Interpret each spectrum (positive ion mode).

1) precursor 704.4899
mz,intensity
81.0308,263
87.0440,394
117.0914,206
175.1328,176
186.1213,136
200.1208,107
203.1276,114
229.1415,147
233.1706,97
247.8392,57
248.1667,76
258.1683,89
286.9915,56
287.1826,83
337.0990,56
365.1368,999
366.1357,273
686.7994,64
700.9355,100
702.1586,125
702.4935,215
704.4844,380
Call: Small ions: 117.0914 C6H13O2+, 87.0440 C4H7O2+. Formula: undetermined. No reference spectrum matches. It comes off at 630 s.

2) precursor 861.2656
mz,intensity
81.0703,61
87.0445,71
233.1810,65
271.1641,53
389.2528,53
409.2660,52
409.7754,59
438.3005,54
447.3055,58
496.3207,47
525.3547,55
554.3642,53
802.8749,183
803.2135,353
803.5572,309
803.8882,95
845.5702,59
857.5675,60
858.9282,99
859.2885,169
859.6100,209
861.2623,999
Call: Small ions: 87.0445 C4H7O2+, 81.0703 C6H9+. Formula: undetermined. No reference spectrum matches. It comes off at 636 s.

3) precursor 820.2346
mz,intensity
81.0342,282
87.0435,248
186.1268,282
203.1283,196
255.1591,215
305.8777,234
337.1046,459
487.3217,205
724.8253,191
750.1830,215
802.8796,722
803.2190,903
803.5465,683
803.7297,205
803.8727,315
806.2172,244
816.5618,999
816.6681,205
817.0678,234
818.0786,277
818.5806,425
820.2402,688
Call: Small ions: 87.0435 C4H7O2+, 81.0342 C5H5O+. Formula: undetermined. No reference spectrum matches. It comes off at 637 s.

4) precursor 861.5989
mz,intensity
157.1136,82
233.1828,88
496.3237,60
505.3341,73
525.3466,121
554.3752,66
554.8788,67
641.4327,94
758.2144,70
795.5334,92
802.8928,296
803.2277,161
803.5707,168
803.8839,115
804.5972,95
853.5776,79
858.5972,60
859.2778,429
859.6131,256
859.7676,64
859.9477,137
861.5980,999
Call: Formula: undetermined. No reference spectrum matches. It comes off at 637 s.

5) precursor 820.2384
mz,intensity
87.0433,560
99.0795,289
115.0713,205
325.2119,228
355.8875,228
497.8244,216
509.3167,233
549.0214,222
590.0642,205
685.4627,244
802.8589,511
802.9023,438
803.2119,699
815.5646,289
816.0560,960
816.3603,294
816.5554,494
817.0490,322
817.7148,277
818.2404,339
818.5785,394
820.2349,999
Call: Losses from the precursor: NH3 to 803.2119. Small ions: 87.0433 C4H7O2+. Formula: undetermined. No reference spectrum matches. It comes off at 638 s.

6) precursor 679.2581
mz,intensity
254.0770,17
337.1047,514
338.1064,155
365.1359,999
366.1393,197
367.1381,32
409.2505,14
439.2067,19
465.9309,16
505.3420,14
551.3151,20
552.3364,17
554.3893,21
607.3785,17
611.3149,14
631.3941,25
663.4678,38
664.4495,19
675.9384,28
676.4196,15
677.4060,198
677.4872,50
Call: Ranked ion formulas (unconfirmed): C31H44NaO15+ 0.12. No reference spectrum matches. It comes off at 641 s.

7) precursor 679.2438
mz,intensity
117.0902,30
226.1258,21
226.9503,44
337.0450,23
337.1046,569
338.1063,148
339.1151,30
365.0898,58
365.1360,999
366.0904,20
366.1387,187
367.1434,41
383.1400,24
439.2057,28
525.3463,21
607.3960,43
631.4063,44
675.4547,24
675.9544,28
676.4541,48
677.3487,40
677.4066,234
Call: Best ion formula, uncertain: C35H35N8O5S+. This scan alone may not settle the call. It comes off at 645 s.
Ranked candidates for C35H34N8O5S [M+H]+: [C-]#[N+]C(=Cc1cc2c(s1)-c1ccc(N(C)CCOC(=O)NCc3ccc(COc4nc(N)nc5nc[nH]c45)cc3)cc1C2(C)C)C(=O)OC (0.13) | COC(=O)C(C#N)=Cc1cc2c(s1)-c1ccc(N(C)CCOC(=O)NCc3ccc(COc4nc(N)nc5nc[nH]c45)cc3)cc1C2(C)C (0.06) | other (0.81)

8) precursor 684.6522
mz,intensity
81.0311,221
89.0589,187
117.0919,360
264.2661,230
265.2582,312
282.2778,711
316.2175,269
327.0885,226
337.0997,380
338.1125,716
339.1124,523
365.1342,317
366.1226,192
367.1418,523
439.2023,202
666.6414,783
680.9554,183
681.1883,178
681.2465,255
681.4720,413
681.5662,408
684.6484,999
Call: Best ion formula, uncertain: C42H86NO5+. It comes off at 648 s.

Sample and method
Acquired on: maXis
Study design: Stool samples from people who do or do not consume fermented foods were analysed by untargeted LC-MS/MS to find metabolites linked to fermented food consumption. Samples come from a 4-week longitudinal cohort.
Run type: blank
Data set: Danone fermentation study
